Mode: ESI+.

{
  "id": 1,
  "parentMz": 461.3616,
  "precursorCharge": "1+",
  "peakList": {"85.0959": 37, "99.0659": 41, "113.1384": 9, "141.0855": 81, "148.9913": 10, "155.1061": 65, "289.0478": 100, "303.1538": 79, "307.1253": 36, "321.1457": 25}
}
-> Tentative composition C29H49O4+. This scan alone may not settle the call. Some main peaks are unassigned, so the spectrum may be mixed. Retention time: 995 s.

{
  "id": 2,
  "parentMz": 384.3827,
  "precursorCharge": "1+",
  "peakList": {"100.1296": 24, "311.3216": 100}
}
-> The ion is C24H50NO2+. This scan alone may not settle the call. Retention time: 1001 s.

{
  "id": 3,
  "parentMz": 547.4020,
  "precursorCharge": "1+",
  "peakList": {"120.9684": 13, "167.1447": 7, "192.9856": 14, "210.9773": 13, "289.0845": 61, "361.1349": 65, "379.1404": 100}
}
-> Tentative composition C30H59O6S+. This scan alone may not settle the call. Some main peaks are unassigned, so the spectrum may be mixed. Retention time: 1013 s.

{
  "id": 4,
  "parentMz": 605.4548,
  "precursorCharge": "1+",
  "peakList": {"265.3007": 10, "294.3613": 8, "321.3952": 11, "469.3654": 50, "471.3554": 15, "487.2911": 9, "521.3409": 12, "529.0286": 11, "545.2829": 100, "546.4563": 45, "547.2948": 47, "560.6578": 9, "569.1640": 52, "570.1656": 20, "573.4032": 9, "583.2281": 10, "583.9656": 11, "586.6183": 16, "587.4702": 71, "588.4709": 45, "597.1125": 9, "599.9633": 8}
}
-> Tentative composition C40H61O4+. Retention time: 1018 s.

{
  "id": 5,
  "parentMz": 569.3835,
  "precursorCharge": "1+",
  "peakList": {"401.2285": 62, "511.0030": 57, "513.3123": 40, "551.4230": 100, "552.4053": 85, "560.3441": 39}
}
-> Tentative composition C30H58NaO6S+. Another ion of the same compound would help confirm this. Retention time: 1019 s.

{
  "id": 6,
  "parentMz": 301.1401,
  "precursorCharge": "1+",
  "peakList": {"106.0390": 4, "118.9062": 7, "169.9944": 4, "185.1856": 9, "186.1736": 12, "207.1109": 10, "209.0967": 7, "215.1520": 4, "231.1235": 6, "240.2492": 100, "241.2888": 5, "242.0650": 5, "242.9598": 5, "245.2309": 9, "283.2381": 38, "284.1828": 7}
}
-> The ion is C16H22NaO4+. Another ion of the same compound would help confirm this. Retention time: 1032 s.

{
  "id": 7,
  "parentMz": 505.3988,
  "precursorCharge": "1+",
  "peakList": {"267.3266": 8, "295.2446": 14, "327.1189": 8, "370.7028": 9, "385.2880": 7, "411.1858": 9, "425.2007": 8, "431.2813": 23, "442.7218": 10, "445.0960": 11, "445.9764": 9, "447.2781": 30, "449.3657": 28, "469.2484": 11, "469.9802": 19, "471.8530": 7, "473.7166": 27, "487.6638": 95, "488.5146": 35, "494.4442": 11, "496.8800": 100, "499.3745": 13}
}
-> Tentative composition C30H53N2O4+. This scan alone may not settle the call. Some main peaks are unassigned, so the spectrum may be mixed. Retention time: 1045 s.

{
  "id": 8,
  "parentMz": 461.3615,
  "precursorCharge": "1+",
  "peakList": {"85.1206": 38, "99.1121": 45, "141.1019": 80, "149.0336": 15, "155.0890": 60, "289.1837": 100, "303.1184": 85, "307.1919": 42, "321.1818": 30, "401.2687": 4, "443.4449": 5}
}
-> The ion is C29H49O4+. This scan alone may not settle the call. Some main peaks are unassigned, so the spectrum may be mixed. Retention time: 1049 s.

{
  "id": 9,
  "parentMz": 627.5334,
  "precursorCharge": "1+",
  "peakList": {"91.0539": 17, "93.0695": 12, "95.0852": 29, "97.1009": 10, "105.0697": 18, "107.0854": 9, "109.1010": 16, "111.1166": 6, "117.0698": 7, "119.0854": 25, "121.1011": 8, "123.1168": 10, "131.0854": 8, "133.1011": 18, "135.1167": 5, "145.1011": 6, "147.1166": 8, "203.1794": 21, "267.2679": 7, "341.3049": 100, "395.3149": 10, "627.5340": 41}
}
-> Tentative composition C41H71O4+. Retention time: 1051 s.
Peaks:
  m/z 627.5340 C41H71O4+ precursor
  m/z 395.3149 C24H43O4+
  m/z 341.3049 C21H41O3+
  m/z 267.2679 C18H35O+
  m/z 203.1794 C15H23+
  m/z 147.1166 C11H15+
  m/z 145.1011 C11H13+
  m/z 135.1167 C10H15+
  m/z 133.1011 C10H13+
  m/z 131.0854 C10H11+
  m/z 123.1168 C9H15+
  m/z 121.1011 C9H13+
  m/z 119.0854 C9H11+
  m/z 117.0698 C9H9+
  m/z 111.1166 C8H15+
  m/z 109.1010 C8H13+
  m/z 107.0854 C8H11+
  m/z 105.0697 C8H9+
  m/z 97.1009 C7H13+
  m/z 95.0852 C7H11+
  m/z 93.0695 C7H9+
  m/z 91.0539 C7H7+

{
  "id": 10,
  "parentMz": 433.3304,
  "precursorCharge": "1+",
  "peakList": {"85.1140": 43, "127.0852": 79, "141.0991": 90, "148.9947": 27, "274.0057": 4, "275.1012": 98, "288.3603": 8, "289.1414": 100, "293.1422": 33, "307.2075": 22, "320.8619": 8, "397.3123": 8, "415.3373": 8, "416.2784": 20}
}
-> Tentative composition C27H45O4+. This scan alone may not settle the call. Some main peaks are unassigned, so the spectrum may be mixed. Retention time: 1066 s.

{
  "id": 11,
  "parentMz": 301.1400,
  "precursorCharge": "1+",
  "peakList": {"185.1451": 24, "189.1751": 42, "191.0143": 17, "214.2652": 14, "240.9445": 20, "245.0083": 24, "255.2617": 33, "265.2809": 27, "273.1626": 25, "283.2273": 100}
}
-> Tentative composition C16H22NaO4+. This scan alone may not settle the call. Retention time: 1075 s.

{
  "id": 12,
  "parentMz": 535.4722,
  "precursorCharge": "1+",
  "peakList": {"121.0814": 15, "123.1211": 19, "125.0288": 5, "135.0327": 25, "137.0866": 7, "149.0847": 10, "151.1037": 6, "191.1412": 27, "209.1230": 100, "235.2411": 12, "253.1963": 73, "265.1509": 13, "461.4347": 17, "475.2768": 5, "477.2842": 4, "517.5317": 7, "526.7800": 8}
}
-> The ion is C34H63O4+. This scan alone may not settle the call. Retention time: 1080 s.

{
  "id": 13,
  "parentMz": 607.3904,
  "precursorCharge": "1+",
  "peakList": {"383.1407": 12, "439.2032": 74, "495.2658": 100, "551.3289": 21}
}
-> Ion C38H56O4P+, likely [M+H]+ of C38H55O4P; structure open. Likely class: Organic phosphoric acids and derivatives. Retention time: 1097 s.
Peaks:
  m/z 551.3289 C34H48O4P+ (C4H8 lost)
  m/z 495.2658 C30H40O4P+
  m/z 439.2032 C26H32O4P+
  m/z 383.1407 C22H24O4P+
Possible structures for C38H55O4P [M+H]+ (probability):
  CC(C)(C)c1ccc(OP(=O)(Oc2ccc(C(C)(C)C)cc2C(C)(C)C)Oc2ccc(C(C)(C)C)cc2C(C)(C)C)cc1 (in silico), p=16%
  (2-tert-butylphenyl) bis(2,4-ditert-butylphenyl) phosphate, CC(C)(C)c1ccc(OP(=O)(Oc2ccccc2C(C)(C)C)Oc2ccc(C(C)(C)C)cc2C(C)(C)C)c(C(C)(C)C)c1, p=4%
  none of these, p=80%

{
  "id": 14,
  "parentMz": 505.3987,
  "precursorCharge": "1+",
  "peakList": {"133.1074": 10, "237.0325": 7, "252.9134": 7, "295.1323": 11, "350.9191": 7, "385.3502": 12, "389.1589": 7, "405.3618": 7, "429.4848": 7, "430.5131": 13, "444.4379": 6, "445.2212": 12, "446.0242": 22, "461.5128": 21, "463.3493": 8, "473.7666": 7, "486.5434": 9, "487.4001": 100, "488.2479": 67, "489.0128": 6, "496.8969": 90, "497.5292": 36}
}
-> Tentative composition C30H53N2O4+. This scan alone may not settle the call. Some main peaks are unassigned, so the spectrum may be mixed. Retention time: 1111 s.

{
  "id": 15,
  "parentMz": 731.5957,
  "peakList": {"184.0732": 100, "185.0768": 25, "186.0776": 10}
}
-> Likely the lipid SM 36:2;O2 (C41H81N2O6P, [M+H]+). What was isolated is the M+2 isotope of that ion. Retention time: 1114 s.

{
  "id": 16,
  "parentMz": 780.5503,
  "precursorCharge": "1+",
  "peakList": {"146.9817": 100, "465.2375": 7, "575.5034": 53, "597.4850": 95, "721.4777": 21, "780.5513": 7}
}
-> Ion C42H80NNaO8P+, likely [M+Na]+ of C42H80NO8P; structure open. Likely class: Glycerophospholipids. Retention time: 1134 s.
Peaks:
  m/z 780.5513 C42H80NNaO8P+ precursor
  m/z 721.4777 C39H71NaO8P+ (C3H9N lost)
  m/z 575.5034 C37H67O4+
  m/z 465.2375 C23H39NaO6P+
  m/z 146.9817 C2H5NaO4P+

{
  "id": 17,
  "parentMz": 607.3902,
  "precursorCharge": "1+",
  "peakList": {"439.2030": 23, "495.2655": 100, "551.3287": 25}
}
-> Ion C38H56O4P+, likely [M+H]+ of C38H55O4P; structure open. Likely class: Organic phosphoric acids and derivatives. Retention time: 1137 s.
Peaks:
  m/z 551.3287 C34H48O4P+ (C4H8 lost)
  m/z 495.2655 C30H40O4P+
  m/z 439.2030 C26H32O4P+
Possible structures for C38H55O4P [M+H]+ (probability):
  CC(C)(C)c1ccc(OP(=O)(Oc2ccc(C(C)(C)C)cc2C(C)(C)C)Oc2ccc(C(C)(C)C)cc2C(C)(C)C)cc1 (in silico), p=16%
  (2-tert-butylphenyl) bis(2,4-ditert-butylphenyl) phosphate, CC(C)(C)c1ccc(OP(=O)(Oc2ccccc2C(C)(C)C)Oc2ccc(C(C)(C)C)cc2C(C)(C)C)c(C(C)(C)C)c1, p=4%
  none of these, p=80%

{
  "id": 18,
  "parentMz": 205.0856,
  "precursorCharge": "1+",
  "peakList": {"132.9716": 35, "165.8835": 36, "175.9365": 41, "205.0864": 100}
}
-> Tentative composition C12H13O3+. Retention time: 1139 s.

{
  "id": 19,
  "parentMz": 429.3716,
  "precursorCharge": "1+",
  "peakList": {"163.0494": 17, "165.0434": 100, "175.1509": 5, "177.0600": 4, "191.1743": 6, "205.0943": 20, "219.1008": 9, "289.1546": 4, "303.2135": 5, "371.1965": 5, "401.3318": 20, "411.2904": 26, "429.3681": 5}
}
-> The ion is C29H49O2+. This scan alone may not settle the call. Some main peaks are unassigned, so the spectrum may be mixed. Retention time: 1143 s.

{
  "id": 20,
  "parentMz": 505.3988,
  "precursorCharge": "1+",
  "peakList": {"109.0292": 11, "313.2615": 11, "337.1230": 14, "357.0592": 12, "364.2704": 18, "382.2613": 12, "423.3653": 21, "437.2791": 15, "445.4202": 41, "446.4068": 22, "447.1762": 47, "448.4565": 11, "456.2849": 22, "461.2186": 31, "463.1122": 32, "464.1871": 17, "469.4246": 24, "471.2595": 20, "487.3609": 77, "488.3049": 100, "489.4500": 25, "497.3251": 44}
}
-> Tentative composition C30H53N2O4+. This scan alone may not settle the call. Retention time: 1146 s.

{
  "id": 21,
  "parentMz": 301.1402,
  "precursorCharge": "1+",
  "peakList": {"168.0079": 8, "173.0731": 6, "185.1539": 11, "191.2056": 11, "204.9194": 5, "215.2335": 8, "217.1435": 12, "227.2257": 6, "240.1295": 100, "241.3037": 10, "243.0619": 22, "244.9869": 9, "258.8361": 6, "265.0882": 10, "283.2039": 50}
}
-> The ion is C16H22NaO4+. Another ion of the same compound would help confirm this. Retention time: 1155 s.

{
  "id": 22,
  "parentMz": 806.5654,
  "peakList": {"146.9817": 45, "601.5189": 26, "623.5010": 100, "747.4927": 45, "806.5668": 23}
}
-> Tentative composition C44H82NNaO8P+. Likely class: Glycerophospholipids. This scan alone may not settle the call. Retention time: 1170 s.
Peaks:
  m/z 806.5668 C44H82NNaO8P+ precursor
  m/z 747.4927 C41H73NaO8P+ (C3H9N lost)
  m/z 601.5189 C39H69O4+
  m/z 146.9817 C2H5NaO4P+

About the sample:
Organism: Homo sapiens
Instrument: LTQ Velos ETD
Run details: method: lipidomics LC-MS/MS positive mode; clinical group: reference population (no known metabolic disease); material: cerebrospinal fluid
Data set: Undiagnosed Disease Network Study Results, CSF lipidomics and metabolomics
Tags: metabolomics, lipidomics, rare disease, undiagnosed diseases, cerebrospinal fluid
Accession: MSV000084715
